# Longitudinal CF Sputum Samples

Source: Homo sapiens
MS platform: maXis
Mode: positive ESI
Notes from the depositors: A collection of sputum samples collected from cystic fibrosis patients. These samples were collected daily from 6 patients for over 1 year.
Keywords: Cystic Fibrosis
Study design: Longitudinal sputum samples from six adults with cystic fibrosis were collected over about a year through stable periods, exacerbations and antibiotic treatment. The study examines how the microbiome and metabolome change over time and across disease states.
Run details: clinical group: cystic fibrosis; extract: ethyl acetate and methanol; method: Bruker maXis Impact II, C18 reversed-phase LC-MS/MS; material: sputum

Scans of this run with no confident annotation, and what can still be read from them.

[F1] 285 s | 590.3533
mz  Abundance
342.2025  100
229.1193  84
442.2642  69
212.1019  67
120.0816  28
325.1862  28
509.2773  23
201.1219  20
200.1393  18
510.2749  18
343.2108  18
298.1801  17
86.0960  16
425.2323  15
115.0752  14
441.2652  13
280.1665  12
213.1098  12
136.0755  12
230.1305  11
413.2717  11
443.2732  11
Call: Low-mass fragments fit 136.0755 C8H10NO+, 115.0752 C6H11O2+, 86.0960 C5H12N+. Often a marker: 86.0960 (leucine or isoleucine immonium); isomers are possible.

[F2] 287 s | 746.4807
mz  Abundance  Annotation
284.1960  100  C14H26N3O3+
397.2806  81  C20H37N4O4+
185.1270  38  C9H17N2O2+
398.2888  31
510.3652  31
581.4015  20
285.1989  19
355.2348  17
298.2109  16  C15H28N3O3+
326.2380  16  C12H32N5O5+
213.1609  16
237.1217  15  C12H17N2O3+
411.2968  14
350.2029  14  C13H28N5O6+
199.1800  11  C11H23N2O+
399.2886  11  C26H39O3+
742.7549  11
136.0756  10  C8H10NO+
166.0867  9  C9H12NO2+
742.9538  9
157.1335  9  C8H17N2O+
184.0695  9
Call: Ion formula probably C38H64N7O8+.

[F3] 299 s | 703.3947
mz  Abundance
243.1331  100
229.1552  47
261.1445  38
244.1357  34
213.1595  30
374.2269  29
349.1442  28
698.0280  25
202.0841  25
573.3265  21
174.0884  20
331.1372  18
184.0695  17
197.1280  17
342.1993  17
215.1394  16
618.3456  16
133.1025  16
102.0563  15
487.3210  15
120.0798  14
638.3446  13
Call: Low-mass fragments fit 120.0798 C8H10N+.

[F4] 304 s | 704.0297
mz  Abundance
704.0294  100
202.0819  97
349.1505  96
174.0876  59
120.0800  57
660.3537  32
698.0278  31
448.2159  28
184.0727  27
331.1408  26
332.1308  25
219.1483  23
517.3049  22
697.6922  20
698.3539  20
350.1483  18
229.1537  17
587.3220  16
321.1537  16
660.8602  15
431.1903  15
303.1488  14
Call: Low-mass fragments fit 120.0800 C8H10N+. Often a marker: 120.0800 (phenylalanine immonium); isomers are possible.

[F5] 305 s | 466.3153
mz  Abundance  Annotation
412.2820  100  C26H38NO3+ loss of 3 H2O
337.2523  65  C24H33O+ loss of C2H11NO5
209.1329  47
319.2458  40  C17H35O5+ loss of C9H9NO
227.1428  40  C16H19O+
213.1614  39
338.2594  37  C24H34O+•
199.1478  30  C15H19+
109.0993  29
320.2437  28  C16H34NO5+ loss of C10H10O
158.0770  26
189.1237  25
295.2388  24
169.0996  23
225.1655  23
413.2846  21
210.1335  21
255.1728  19  C18H23O+
241.1939  17  C18H25+
145.0998  16  C11H13+
414.2909  14
211.1463  14
Call: Likely glycocholic acid, CC(CCC(=O)NCC(=O)O)C1CCC2C3C(O)CC4CC(O)CCC4(C)C3CC(O)C12C (C26H43NO6, [M+H]+).
Structure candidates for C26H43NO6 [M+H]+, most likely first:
- glycocholic acid, CC(CCC(=O)NCC(=O)O)C1CCC2C3C(O)CC4CC(O)CCC4(C)C3CC(O)C12C: 83%
- something else: 17%

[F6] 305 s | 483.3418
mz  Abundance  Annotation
412.2854  100  C26H38NO3+ loss of H9NO3
337.2520  43  C24H33O+ loss of C2H14N2O5
227.1395  30  C11H19N2O3+
227.1778  22  C17H23+
319.2435  22
413.2834  19
430.2971  14
187.1385  14
431.2959  11
120.0801  10  C8H10N+
214.1927  10
202.1002  10
222.1075  10
339.2900  10  C21H39O3+ loss of C5H8N2O3
322.2173  10
157.0966  9  C7H13N2O2+
140.0668  9
175.1179  9
158.0808  9  C7H12NO3+
209.1290  9
295.2335  9
184.1233  8
Call: Ion C26H47N2O6+, likely [M+NH4]+ of C26H43NO6; structure open. Likely class: Steroids and steroid derivatives.
Structure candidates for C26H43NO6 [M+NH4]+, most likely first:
- CC(CCC(=O)NCC(=O)O)C1CCC2C3CC(O)C4C(O)CCCC4(C)C3CC(O)C12C: 5%
- CC(CCC(=O)NCC(=O)O)C1CCC2C3CC(O)C4CC(O)CCC4(C)C3CC(O)C12C: 4%
- CC(CCC(=O)O)C1CCC2C3C(O)CC4CC(OC(=O)CN)CCC4(C)C3CC(O)C12C: 3%
- something else: 88%

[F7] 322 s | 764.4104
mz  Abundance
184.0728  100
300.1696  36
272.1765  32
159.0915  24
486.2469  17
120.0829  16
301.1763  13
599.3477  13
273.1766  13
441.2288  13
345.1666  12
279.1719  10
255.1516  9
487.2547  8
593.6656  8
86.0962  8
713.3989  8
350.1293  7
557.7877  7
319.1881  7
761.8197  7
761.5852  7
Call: Low-mass fragments fit 159.0915 C10H11N2+, 86.0962 C5H12N+. Often a marker: 159.0915 (tryptophan immonium); isomers are possible.

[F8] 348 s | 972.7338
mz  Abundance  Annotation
630.6165  100  C42H80NO2+
264.2668  55  C18H34N+
631.6152  30
632.6227  29
954.7283  26
955.7243  20  C54H101NO12+•
120.0859  14
612.5983  13
295.3402  9
223.1174  9  C9H19O6+
917.5638  8
762.3557  8
921.4141  8
205.0889  8
627.5531  8  C38H75O6+
312.6781  8
956.7116  8
535.2811  8
742.5609  8
389.9421  7
211.1767  7
970.8634  7
Call: Probably Hex2Cer 42:2;O2, C54H101NO13, as [M+H]+.

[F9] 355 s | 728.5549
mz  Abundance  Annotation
337.2723  100  C21H37O3+
339.2904  93  C24H37N+•
184.0750  88
392.2905  26  C20H43NO4P+
340.2938  20
129.0999  19
361.2695  15
245.2225  15
210.1047  14
585.5251  14  C39H69O3+ loss of C2H10NO4P
86.1091  14
200.1494  13
120.9658  12
105.0715  11
219.1509  11
307.2968  11
345.1953  11
119.0855  10  C9H11+
209.0397  10
136.0733  10
244.1570  10
111.1144  10
Call: Ion formula probably C41H79NO7P+. Likely class: Glycerophospholipids.

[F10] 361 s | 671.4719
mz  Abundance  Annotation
186.1230  100  C8H16N3O2+
129.1018  74  C6H13N2O+
671.4721  59  C33H63N6O8+ (precursor)
566.4253  42  C30H56N5O5+ loss of C3H7NO3
138.0543  25  C7H8NO2+
453.3383  22  C19H45N6O6+
548.4161  21
435.3327  19  C24H43N4O3+
264.2663  16
184.0711  14
204.0888  11  C11H12N2O2+•
152.1388  9
567.4371  9
219.1315  9
538.4318  9
187.1290  9
549.4359  8
120.0807  7  C8H10N+
186.0764  7
243.1442  7  C10H19N4O3+
84.0829  7
201.1188  6
Call: Ion C33H63N6O8+, likely [M+H]+ of C33H62N6O8; structure open.

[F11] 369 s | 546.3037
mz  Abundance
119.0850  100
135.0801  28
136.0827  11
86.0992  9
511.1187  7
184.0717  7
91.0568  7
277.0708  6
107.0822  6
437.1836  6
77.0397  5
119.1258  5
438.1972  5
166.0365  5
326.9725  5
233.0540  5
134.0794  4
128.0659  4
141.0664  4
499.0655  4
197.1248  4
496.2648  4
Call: Low-mass fragments fit 135.0801 C9H11O+, 119.0850 C9H11+.

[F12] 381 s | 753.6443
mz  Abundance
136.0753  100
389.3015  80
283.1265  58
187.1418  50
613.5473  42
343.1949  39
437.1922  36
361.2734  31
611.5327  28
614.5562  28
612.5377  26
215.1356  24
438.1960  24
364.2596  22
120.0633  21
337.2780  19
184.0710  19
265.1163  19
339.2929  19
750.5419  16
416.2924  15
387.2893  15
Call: Low-mass fragments fit 136.0753 C8H10NO+. Often a marker: 136.0753 (tyrosine immonium); isomers are possible.

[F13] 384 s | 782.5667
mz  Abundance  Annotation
184.0731  100
389.3022  15  C25H41O3+
723.4922  9  C41H72O8P+ loss of C3H9N
361.2705  7
639.5968  6
146.9842  5  C4H4O4P+
420.3122  5
185.0773  5
599.4959  4
437.1920  4
137.0602  4
199.1437  3
600.5117  3
339.2879  3
337.2632  3
123.0802  3
390.3116  3
Call: Probably PC 36:4, C44H80NO8P, as [M+H]+.

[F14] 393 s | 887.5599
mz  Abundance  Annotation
629.5531  100
627.5312  88  C41H71O4+
628.5301  47
341.3027  25  C21H41O3+
342.3028  22
625.5092  18
630.5611  16
269.2237  14
283.0197  13  C8H12O9P+
133.1003  12  C10H13+
358.1665  11  C21H27O3P+•
636.9333  10
87.0579  10
884.5922  10
779.4750  9
605.5693  9
524.2949  9
651.8547  8
756.5461  8
156.0885  8
244.0933  8
821.3792  8
Call: Ion formula probably C47H84O13P+. Likely class: Glycerophospholipids.

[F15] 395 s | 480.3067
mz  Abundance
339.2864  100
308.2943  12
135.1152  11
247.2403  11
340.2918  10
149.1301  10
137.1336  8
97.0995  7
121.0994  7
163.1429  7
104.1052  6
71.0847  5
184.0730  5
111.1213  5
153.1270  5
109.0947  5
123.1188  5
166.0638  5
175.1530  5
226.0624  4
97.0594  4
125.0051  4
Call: The ion is C23H47NO7P+.
